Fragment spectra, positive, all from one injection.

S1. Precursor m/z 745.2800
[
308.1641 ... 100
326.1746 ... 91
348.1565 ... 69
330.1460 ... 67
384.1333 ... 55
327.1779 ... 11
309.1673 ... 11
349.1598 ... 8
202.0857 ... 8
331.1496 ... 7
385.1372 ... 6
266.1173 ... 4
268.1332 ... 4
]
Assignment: No annotation. RT 4.4 min.

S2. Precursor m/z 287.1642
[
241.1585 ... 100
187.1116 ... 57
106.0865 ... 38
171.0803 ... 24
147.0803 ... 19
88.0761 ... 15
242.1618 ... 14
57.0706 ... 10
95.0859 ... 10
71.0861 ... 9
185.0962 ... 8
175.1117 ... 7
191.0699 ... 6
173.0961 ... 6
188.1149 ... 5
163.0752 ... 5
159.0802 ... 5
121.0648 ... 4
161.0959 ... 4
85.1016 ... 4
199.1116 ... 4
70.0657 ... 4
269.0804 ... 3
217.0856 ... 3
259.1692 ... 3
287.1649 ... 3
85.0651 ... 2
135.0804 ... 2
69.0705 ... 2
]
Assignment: Fragments with one fitting formula: 106.0865 C4H12NO2+, 95.0859 C7H11+, 88.0761 C4H10NO+, 71.0861 C5H11+, 57.0706 C4H9+. RT 4.4 min.

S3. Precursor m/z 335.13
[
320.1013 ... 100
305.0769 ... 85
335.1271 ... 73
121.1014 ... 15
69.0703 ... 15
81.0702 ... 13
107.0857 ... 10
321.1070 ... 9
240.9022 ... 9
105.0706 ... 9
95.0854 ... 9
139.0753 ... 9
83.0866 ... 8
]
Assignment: Fragments with one fitting formula: 107.0857 C8H11+, 105.0706 C8H9+, 95.0854 C7H11+, 81.0702 C6H9+, 69.0703 C5H9+. RT 4.6 min.

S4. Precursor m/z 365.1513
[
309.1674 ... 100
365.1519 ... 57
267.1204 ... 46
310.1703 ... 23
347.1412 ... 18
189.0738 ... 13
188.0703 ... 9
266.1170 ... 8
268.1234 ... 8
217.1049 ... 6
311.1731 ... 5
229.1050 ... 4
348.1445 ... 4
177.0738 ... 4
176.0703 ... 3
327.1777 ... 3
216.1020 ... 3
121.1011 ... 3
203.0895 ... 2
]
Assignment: Unknown. RT 4.5 min.

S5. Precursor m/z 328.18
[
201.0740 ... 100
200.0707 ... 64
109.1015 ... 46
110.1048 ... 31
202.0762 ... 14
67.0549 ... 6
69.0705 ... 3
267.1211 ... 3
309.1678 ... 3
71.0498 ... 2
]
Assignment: Fragments with one fitting formula: 109.1015 C8H13+, 67.0549 C5H7+. RT 4.5 min.

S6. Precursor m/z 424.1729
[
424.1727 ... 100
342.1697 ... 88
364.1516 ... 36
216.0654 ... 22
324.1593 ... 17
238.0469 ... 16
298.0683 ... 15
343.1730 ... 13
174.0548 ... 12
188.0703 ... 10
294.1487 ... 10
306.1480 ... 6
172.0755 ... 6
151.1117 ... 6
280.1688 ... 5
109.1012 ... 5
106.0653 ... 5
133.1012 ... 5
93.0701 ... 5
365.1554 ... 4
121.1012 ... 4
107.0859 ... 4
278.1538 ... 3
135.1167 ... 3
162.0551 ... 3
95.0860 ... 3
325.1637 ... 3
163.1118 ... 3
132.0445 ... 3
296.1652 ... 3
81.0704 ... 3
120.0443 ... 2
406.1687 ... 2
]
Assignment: Fragments with one fitting formula: 133.1012 C10H13+, 109.1012 C8H13+, 106.0653 C7H8N+, 93.0701 C7H9+. RT 4.4 min.

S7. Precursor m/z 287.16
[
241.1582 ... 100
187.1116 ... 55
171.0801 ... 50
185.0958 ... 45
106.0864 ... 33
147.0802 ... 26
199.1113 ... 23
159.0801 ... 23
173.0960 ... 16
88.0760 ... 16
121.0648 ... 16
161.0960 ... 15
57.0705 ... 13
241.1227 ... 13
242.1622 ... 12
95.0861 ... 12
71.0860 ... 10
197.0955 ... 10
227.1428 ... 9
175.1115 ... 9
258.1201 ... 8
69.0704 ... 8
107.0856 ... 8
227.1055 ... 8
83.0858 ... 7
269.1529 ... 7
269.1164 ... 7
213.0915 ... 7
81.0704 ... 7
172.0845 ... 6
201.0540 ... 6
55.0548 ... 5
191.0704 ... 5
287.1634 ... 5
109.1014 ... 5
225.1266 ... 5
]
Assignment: Fragments with one fitting formula: 109.1014 C8H13+, 107.0856 C8H11+, 106.0864 C4H12NO2+, 95.0861 C7H11+, 88.0760 C4H10NO+, 83.0858 C6H11+, 81.0704 C6H9+, 71.0860 C5H11+, 69.0704 C5H9+, 57.0705 C4H9+, 55.0548 C4H7+. RT 4.5 min.

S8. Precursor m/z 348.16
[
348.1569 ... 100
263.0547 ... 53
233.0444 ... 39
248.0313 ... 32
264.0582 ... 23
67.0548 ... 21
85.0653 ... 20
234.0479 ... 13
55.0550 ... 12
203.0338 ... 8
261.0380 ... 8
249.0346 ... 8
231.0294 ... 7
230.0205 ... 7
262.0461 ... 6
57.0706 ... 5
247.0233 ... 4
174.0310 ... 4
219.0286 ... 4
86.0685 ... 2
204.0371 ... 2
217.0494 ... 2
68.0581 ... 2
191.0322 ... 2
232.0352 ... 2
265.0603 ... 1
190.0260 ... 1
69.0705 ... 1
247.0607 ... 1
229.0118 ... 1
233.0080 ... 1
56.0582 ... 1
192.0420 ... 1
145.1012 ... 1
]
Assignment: Fragments with one fitting formula: 85.0653 C5H9O+, 67.0548 C5H7+, 57.0706 C4H9+, 55.0550 C4H7+. RT 4.5 min.

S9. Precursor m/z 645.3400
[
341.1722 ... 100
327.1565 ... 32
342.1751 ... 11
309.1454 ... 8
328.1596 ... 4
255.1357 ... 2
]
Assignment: Unknown. RT 4.6 min.

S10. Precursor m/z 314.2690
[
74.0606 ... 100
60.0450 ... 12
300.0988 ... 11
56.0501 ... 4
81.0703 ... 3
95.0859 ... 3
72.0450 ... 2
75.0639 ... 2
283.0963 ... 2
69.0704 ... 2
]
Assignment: Fragments with one fitting formula: 74.0606 C3H8NO+, 60.0450 C2H6NO+. RT 4.7 min.

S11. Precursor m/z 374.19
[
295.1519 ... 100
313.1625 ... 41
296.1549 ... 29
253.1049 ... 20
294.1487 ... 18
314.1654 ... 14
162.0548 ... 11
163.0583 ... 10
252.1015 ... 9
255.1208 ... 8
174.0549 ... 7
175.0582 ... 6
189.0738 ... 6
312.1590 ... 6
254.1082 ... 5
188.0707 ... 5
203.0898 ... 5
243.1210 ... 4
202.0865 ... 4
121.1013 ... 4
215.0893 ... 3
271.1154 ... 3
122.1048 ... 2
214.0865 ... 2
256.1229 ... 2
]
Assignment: No annotation. RT 4.4 min.

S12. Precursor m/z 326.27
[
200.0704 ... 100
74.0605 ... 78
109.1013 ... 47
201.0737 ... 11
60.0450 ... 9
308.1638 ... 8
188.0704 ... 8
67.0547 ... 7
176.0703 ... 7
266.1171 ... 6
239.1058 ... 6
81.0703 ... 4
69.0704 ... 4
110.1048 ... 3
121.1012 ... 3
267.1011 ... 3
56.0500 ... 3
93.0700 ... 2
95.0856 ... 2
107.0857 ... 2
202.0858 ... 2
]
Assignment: Fragments with one fitting formula: 109.1013 C8H13+, 74.0605 C3H8NO+, 67.0547 C5H7+, 60.0450 C2H6NO+. RT 4.6 min.

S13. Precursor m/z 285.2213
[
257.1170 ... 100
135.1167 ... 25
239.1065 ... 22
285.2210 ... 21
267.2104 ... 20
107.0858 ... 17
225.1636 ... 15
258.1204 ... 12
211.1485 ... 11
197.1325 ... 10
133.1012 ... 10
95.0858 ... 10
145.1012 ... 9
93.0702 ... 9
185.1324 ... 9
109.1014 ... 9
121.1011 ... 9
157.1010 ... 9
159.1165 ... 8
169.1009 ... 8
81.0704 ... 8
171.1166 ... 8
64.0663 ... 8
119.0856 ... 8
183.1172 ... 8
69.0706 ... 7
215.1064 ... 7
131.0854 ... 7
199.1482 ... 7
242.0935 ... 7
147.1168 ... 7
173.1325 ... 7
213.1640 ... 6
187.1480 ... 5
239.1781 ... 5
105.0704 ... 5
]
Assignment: Fragments with one fitting formula: 173.1325 C13H17+, 171.1166 C13H15+, 169.1009 C13H13+, 159.1165 C12H15+, 157.1010 C12H13+, 147.1168 C11H15+, 145.1012 C11H13+, 135.1167 C10H15+, 133.1012 C10H13+, 131.0854 C10H11+, 119.0856 C9H11+, 109.1014 C8H13+, 107.0858 C8H11+, 105.0704 C8H9+, 95.0858 C7H11+, 93.0702 C7H9+, 81.0704 C6H9+, 69.0706 C5H9+. RT 4.6 min.

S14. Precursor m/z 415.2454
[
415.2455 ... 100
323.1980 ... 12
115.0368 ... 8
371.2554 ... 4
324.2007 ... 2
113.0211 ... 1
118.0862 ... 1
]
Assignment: Fragments with one fitting formula: 118.0862 C5H12NO2+. RT 4.4 min.

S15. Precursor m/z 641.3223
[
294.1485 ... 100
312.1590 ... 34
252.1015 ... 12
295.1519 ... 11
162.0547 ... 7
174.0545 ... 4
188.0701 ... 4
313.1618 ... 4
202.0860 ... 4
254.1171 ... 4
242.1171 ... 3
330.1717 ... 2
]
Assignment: Not annotated. RT 4.6 min.

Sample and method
Organism: Euphorbiaceae
Instrument: Q-Exactive Plus
Study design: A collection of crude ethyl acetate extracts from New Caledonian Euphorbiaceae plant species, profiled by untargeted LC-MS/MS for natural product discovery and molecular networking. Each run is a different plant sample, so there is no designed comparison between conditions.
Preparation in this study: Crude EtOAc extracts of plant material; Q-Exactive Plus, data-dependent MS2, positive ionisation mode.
Method: Q-Exactive Plus, ddMS2, positive mode
Setting: New Caledonia
Extract: ethyl acetate
Material: plant crude extract
Project: New Caledonian Euphorbiaceae part1
